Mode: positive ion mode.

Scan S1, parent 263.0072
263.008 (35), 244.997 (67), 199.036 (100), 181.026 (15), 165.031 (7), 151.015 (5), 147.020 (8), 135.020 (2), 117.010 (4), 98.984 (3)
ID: Neutral losses: H2O to 244.997. Formula candidates: C5H13O8P2+, score 0.81. Top candidate: [M+H]+ of C5H12O8P2. Assuming C5H13O8P2+: fragments: 244.997 C5H11O7P2+, 181.026 C5H10O5P+, 165.031 C5H10O4P+, 151.015 C4H8O4P+. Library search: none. tR 465 s.

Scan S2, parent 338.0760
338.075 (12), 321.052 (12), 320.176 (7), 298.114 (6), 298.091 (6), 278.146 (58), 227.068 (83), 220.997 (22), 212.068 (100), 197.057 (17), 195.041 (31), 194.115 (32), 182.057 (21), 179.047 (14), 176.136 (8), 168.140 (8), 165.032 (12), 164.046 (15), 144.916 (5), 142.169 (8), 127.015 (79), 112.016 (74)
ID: Neutral losses: C2H8NO4P to 197.057. Formula candidates: C10H22KNO7P+, score 0.16. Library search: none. tR 142 s.

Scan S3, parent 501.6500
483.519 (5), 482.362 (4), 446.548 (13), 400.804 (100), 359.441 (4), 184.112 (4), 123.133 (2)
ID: Likely inorganic or metal-containing ion. Estimated probability 0.65. tR 1058 s.

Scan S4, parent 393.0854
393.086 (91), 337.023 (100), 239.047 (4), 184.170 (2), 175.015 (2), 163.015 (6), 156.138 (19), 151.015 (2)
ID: Neutral losses: C4H8 to 337.023. Fragments with one fitting formula: 156.138 C9H18NO+. No formula scored well. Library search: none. tR 184 s.

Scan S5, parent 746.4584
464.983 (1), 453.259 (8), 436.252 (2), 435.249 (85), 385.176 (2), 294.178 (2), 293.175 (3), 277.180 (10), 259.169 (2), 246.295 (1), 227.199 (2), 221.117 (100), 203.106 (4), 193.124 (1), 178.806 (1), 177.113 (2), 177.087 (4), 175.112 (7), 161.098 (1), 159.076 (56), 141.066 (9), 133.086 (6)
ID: Fragments with one fitting formula: 159.076 C6H11N2O3+, 141.066 C6H9N2O2+, 133.086 C6H13O3+. No formula scored well. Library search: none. tR 390 s.

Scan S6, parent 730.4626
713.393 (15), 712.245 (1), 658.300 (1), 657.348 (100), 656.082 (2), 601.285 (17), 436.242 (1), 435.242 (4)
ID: Composition C40H64N3O9+; not identified further. A better scan would help confirm this. Much of the strong signal is not assigned to this ion. tR 428 s.

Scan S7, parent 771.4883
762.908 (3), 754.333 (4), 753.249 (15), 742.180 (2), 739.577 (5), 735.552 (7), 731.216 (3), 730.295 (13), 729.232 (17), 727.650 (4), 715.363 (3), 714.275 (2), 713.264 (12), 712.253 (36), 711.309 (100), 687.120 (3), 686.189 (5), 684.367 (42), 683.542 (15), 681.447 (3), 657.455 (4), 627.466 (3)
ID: Best ion formula, uncertain: C42H67N4O9+. Another ion of the same compound would help confirm this. Much of the strong signal is not assigned to this ion. tR 426 s.

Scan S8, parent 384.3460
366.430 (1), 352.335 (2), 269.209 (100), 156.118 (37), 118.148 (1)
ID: Best ion formula, uncertain: C23H46NO3+. tR 745 s.

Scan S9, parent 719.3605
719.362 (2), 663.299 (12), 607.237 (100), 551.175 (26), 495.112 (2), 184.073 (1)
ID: Neutral losses: C4H8 to 663.299. Formula candidates: C38H55O13+, score 0.27. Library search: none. tR 665 s.

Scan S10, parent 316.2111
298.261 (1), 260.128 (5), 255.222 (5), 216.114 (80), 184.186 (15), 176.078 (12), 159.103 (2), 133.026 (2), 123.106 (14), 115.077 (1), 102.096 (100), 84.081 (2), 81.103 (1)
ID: Composition C16H30NO5+; not identified further. A better scan would help confirm this. Much of the strong signal is not assigned to this ion. tR 179 s.

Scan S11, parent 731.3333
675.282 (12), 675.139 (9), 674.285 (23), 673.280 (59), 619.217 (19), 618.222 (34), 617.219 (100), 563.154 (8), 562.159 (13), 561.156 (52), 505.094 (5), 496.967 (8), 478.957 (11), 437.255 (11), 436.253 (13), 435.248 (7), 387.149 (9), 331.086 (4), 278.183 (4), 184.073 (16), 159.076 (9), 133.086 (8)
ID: Fragments with one fitting formula: 159.076 C6H11N2O3+, 133.086 C6H13O3+. No formula scored well. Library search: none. tR 418 s.

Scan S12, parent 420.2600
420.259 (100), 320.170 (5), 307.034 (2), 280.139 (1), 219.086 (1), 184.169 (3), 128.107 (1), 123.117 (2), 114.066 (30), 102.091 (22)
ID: Fragments with one fitting formula: 123.117 C9H15+, 114.066 C4H8N3O+, 102.091 C5H12NO+. No formula scored well. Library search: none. tR 139 s.

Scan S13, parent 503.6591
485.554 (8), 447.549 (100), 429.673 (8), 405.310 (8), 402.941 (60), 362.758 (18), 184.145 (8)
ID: Likely inorganic or metal-containing ion. Estimated probability 0.65. tR 1060 s.

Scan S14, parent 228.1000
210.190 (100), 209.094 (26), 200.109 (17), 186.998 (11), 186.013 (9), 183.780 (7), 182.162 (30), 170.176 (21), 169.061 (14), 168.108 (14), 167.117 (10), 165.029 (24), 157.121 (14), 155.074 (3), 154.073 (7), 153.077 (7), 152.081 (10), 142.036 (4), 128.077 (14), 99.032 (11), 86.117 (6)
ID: Fragments with one fitting formula: 167.117 C9H15N2O+. No formula scored well. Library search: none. tR 85 s.

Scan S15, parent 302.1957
302.196 (100, C15H28NO5+ (precursor)), 256.116 (1), 246.134 (1), 241.143 (1), 202.108 (14, C9H16NO4+ loss of C6H12O), 184.170 (2, C11H22NO+ loss of C4H6O4), 162.076 (4, C6H12NO4+ loss of C9H16O), 145.050 (1), 128.107 (2, C7H14NO+ loss of C8H14O4), 123.117 (13, C9H15+ loss of C6H13NO5), 102.091 (35, C5H12NO+)
ID: [M+H]+ of C15H27NO5; a weak lead is CC1(C)CC(OC(=O)CCC(=O)O)CC(C)(C)N1CCO or something close to it. Estimated probability 0.51. tR 139 s.
Structure candidates for C15H27NO5 [M+H]+, most likely first: CC1(C)CC(O)CC(C)(C)N1CCOC(=O)CCC(=O)O 30% | CC1(C)CC(OC(=O)CCC(=O)O)CC(C)(C)N1CCO 30% | something else 40%

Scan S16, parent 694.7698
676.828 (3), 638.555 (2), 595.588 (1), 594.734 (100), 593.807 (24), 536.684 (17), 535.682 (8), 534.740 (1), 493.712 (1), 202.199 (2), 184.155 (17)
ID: Likely inorganic or metal-containing ion. Estimated probability 0.65. tR 723 s.

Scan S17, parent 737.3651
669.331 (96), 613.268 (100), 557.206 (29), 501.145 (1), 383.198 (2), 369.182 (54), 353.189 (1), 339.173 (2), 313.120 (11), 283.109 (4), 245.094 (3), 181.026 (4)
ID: Formula candidates: C44H50N4NaO5+, score 0.09. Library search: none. tR 491 s.

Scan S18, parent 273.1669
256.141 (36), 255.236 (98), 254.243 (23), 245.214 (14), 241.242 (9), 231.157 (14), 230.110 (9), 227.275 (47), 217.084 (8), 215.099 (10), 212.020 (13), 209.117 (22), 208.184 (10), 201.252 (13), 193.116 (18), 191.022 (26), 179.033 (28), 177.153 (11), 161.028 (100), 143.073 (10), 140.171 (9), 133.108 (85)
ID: Neutral losses: NH3 to 256.141, C2H2O to 231.157. No formula scored well. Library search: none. tR 169 s.

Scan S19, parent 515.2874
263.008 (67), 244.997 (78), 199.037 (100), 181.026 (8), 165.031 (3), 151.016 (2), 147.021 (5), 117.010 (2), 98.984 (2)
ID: Formula candidates: C23H49O8P2+, score 0.12. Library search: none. tR 495 s.

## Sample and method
Source: Homo sapiens
Acquired on: LTQ Velos ETD
Preparation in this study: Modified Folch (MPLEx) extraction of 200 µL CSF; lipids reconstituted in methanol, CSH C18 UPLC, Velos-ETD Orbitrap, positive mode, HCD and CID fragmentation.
This injection: method: lipidomics LC-MS/MS positive mode; clinical group: reference population (no known metabolic disease); material: cerebrospinal fluid
Study: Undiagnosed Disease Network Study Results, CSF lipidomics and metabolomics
